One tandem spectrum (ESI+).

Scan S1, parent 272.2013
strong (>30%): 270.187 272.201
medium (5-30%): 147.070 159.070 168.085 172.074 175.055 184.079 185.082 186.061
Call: Composition C18H26NO+; not identified further. It comes off at 470 s.

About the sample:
Source: Pseudomonas aeruginosa
Acquired on: microTOF LC
Genotype: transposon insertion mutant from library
Strain: PA14
Extract: ethyl acetate/methanol
Data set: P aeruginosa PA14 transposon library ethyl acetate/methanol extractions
